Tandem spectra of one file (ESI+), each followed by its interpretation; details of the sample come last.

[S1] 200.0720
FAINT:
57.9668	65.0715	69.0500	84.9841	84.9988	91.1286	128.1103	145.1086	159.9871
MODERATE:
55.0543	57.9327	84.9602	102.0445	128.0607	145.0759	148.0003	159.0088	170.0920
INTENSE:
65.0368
The ion is C9H14NO2S+. This scan alone may not settle the call. Much of the strong signal is not assigned to this ion. RT 24.8 min.

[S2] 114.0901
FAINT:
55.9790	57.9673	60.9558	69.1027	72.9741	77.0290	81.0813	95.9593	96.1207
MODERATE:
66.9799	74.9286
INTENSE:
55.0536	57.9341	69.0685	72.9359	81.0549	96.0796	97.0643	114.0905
Ion C6H12NO+, likely [M+H]+ of C6H11NO; structure open. Estimated probability 0.84. RT 24.8 min.
Peaks:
  55.0536 C4H7+
  69.0685 C5H9+
  96.0796 C6H10N+
  97.0643 C6H9O+
  114.0905 precursor
Candidates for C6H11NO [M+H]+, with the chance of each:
  Caprolactam, OC1=NCCCCC1, p=17%
  2-(aminomethyl)pent-1-en-1-one, CCCC(=C=O)CN, p=4%
  2-aminohexa-2,4-dien-3-ol, CC=CC(O)=C(C)N, p=3%
  not listed, p=76%

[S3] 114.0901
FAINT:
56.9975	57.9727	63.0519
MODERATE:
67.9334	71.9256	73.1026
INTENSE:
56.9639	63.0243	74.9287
Ion formula probably C6H12NO+. This scan alone may not settle the call. Much of the strong signal is not assigned to this ion. RT 24.8 min.

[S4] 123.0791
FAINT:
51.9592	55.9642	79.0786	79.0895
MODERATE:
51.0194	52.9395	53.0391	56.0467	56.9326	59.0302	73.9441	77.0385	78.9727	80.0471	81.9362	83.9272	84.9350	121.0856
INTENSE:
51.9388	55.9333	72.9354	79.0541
Ion formula probably C8H11O+. Much of the strong signal is not assigned to this ion. RT 24.9 min.

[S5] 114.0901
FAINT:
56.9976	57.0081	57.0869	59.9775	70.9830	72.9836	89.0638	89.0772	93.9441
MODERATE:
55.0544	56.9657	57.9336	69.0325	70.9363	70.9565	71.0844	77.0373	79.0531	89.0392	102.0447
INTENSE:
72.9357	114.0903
Ion formula probably C6H12NO+. Much of the strong signal is not assigned to this ion. RT 24.9 min.

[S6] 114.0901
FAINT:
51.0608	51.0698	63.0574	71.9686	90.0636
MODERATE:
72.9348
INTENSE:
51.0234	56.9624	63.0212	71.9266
The ion is C6H12NO+. This scan alone may not settle the call. Much of the strong signal is not assigned to this ion. RT 24.9 min.

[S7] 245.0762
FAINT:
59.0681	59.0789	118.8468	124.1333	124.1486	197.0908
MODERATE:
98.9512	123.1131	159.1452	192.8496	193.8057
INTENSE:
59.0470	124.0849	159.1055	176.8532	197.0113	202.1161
Ion formula probably C12H14NaO4+. This scan alone may not settle the call. Much of the strong signal is not assigned to this ion. RT 24.9 min.

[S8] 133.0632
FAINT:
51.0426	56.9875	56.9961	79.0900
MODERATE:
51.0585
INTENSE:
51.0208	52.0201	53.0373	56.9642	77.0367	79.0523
The ion is C9H9O+. This scan alone may not settle the call. Much of the strong signal is not assigned to this ion. RT 24.9 min.

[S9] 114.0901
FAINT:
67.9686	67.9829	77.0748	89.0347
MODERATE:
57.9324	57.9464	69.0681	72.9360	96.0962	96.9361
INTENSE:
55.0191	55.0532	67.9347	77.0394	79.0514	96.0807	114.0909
Ion C6H12NO+, likely [M+H]+ of C6H11NO; structure open. RT 25.0 min.

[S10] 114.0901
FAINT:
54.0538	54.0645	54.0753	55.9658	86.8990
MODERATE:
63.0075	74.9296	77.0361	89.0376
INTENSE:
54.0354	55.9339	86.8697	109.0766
Ion formula probably C6H12NO+. This scan alone may not settle the call. Much of the strong signal is not assigned to this ion. RT 25.0 min.

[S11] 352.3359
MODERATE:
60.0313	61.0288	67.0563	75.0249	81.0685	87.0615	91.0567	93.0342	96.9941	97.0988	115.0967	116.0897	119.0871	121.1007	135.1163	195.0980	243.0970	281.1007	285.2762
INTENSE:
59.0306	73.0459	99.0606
By mass alone: 135.1163 C10H15+, 121.1007 C9H13+, 81.0685 C6H9+, 61.0288 C2H5O2+. RT 25.0 min.

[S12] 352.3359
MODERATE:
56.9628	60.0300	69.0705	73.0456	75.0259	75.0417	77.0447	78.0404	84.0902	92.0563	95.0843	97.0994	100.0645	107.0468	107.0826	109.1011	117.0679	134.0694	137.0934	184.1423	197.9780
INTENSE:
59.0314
By mass alone: 134.0694 C7H8N3+, 109.1011 C8H13+, 97.0994 C7H13+, 95.0843 C7H11+. RT 25.0 min.

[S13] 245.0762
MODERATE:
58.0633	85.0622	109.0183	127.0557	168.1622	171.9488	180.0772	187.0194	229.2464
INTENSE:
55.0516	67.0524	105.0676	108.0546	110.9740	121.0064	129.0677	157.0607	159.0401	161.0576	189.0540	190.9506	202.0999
Ion formula probably C12H14NaO4+. RT 25.0 min.

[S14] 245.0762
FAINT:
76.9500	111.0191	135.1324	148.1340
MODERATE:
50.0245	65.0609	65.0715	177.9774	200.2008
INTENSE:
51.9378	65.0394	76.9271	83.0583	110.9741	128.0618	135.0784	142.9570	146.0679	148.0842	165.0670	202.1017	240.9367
Ion formula probably C12H14NaO4+. This scan alone may not settle the call. Much of the strong signal is not assigned to this ion. RT 25.1 min.

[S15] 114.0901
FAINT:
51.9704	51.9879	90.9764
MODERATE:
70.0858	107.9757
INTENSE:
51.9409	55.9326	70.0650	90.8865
Ion C6H12NO+, likely [M+H]+ of C6H11NO; structure open. Much of the strong signal is not assigned to this ion. RT 25.1 min.

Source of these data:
Sample origin: Brachypodium distachyon
Instrument: 6520 Quadrupole Time-of-Flight LC/MS
Strain: Bd21 and SBW25
Material: plant growth solution
Title: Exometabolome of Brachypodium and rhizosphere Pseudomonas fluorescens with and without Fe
